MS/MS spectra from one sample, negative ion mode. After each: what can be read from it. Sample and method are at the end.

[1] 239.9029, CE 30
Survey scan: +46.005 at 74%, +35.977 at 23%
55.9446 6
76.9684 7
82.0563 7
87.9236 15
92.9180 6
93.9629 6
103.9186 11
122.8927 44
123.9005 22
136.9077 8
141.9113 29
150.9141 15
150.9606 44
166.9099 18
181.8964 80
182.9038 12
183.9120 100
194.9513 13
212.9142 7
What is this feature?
Reads as inorganic or metal-containing ion. Eluted at 20.5 min.

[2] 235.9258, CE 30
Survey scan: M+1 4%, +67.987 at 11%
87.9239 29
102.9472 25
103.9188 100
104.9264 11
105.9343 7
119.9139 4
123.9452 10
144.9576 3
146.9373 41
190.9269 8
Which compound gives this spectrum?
Reads as inorganic or metal-containing ion. Eluted at 20.8 min.

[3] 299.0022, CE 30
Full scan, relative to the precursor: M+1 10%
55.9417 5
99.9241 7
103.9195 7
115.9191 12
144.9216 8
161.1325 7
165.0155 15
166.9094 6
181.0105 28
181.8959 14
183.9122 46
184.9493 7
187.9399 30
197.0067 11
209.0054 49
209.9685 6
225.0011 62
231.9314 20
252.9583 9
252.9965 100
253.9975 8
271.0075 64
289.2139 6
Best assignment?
Precursor loses CO to 271.0075, CH2O2 to 252.9965. Eluted at 20.0 min.

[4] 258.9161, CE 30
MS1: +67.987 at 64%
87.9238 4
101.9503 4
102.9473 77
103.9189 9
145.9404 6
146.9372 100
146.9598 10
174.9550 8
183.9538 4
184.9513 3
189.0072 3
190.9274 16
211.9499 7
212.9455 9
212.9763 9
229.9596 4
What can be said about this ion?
Reads as inorganic or metal-containing ion. Eluted at 20.1 min.

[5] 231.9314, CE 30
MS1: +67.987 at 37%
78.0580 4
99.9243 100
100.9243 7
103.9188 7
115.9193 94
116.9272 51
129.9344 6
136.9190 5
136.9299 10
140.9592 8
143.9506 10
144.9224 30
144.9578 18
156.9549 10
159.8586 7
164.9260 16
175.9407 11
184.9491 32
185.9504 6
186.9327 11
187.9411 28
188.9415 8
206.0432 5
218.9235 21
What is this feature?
Reads as inorganic or metal-containing ion. Eluted at 20.1 min.

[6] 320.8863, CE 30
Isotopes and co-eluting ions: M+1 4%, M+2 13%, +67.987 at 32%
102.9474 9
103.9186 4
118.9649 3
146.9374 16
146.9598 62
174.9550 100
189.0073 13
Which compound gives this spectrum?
Reads as inorganic or metal-containing ion. Eluted at 20.3 min.

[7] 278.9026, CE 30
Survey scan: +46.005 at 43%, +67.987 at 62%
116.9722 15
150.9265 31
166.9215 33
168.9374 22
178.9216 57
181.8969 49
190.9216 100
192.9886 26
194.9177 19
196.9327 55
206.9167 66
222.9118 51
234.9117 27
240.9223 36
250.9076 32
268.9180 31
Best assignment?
Reads as inorganic or metal-containing ion. Eluted at 20.1 min.

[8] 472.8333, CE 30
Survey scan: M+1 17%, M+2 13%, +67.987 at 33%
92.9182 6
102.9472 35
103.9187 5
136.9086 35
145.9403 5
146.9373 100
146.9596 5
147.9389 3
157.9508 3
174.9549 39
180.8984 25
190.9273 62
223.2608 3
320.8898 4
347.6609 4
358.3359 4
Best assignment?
Reads as inorganic or metal-containing ion. Eluted at 20.1 min.

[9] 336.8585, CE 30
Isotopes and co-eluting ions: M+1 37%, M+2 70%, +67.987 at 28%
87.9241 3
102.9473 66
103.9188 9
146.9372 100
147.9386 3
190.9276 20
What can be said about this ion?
Reads as inorganic or metal-containing ion. Eluted at 20.1 min.

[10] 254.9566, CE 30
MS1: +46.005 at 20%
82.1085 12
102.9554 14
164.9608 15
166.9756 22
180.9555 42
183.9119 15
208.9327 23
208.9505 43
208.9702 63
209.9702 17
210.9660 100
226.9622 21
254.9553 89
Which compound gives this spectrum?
Reads as inorganic or metal-containing ion. Eluted at 20.4 min.

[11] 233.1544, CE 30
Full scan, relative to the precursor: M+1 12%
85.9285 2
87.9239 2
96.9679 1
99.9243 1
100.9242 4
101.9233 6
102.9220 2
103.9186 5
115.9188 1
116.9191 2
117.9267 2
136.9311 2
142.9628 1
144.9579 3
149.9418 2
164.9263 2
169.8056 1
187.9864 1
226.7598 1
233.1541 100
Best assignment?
Reads as inorganic or metal-containing ion. This scan alone may not settle the call. Eluted at 20.0 min.

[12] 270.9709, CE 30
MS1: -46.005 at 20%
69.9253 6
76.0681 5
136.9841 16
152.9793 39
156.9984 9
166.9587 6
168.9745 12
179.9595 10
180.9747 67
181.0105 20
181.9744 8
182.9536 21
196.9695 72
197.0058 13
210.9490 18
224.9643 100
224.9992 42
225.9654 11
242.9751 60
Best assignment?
Reads as inorganic or metal-containing ion. Eluted at 20.0 min.

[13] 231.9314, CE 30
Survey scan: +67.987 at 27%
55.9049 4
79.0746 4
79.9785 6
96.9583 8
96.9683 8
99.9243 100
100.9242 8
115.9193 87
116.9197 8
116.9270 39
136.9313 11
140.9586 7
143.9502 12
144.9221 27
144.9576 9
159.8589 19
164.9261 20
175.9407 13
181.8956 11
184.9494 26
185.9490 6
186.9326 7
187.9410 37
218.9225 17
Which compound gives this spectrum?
Reads as inorganic or metal-containing ion. Eluted at 20.7 min.

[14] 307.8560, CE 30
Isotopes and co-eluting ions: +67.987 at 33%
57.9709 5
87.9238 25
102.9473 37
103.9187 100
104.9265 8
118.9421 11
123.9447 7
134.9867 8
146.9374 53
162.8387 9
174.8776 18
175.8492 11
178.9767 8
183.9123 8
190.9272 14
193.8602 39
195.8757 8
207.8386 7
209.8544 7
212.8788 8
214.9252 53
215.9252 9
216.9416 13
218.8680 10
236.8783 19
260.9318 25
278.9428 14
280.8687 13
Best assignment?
Reads as inorganic or metal-containing ion. Eluted at 20.3 min.

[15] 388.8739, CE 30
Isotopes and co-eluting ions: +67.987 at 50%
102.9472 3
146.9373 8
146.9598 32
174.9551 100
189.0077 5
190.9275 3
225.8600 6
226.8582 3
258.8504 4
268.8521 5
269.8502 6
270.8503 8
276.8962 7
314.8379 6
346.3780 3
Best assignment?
Reads as inorganic or metal-containing ion. Eluted at 20.1 min.

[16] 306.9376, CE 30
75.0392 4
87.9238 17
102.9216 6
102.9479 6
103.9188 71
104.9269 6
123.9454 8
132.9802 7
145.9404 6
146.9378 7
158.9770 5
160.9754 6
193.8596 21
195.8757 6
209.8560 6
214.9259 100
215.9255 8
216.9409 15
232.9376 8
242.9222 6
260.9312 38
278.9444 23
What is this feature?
Reads as inorganic or metal-containing ion. Eluted at 20.3 min.

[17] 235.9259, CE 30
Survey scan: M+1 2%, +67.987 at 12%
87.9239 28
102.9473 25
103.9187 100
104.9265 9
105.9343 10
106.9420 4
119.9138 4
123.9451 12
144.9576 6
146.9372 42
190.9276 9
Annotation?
Reads as inorganic or metal-containing ion. Eluted at 20.2 min.

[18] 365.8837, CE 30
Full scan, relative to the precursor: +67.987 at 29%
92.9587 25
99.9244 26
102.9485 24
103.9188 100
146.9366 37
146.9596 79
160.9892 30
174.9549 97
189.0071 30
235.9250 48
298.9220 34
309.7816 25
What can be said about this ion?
Reads as inorganic or metal-containing ion. Eluted at 20.6 min.

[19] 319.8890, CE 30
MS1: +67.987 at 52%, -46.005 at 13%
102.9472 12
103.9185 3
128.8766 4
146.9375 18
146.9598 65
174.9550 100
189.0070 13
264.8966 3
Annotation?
Reads as inorganic or metal-containing ion. Eluted at 20.1 min.

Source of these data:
Study organism: Reticulitermes speratus
Instrument: Q Exactive
This injection: organism: Reticulitermes speratus; isolate: PKMC_MT552; sex: male; tissue: Primary king midgut content
